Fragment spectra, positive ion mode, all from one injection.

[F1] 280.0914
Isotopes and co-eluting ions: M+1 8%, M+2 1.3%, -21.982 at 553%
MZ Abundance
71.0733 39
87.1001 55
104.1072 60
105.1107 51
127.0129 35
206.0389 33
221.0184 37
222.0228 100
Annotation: The ion is C8H20NNaO6P+. Much of the strong signal is not assigned to this ion. Elutes at 13.9 min. CE 53.

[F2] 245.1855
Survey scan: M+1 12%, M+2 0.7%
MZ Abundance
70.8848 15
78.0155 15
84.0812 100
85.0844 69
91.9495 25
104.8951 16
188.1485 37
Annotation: Best ion formula, uncertain: C12H25N2O3+. Much of the strong signal is not assigned to this ion. Elutes at 13.9 min. CE 53.

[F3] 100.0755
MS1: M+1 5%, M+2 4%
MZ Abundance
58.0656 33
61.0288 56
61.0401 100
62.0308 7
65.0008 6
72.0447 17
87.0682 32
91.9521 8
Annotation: The ion is C5H10NO+. Much of the strong signal is not assigned to this ion. Elutes at 14.3 min. CE 53.

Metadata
Organism or sample type: Rattus norvegicus
Mass spectrometer: Thermo Q Exactive Orbitrap
Treatment: fluoxetine
Material: serum
Time: 3 weeks treatment
Dose: 15 mg/kg/day
Health: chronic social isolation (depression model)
This injection: chromatography: HILIC; SeQuant ZIC-HILIC (150 x 2.1mm,5um)
Project: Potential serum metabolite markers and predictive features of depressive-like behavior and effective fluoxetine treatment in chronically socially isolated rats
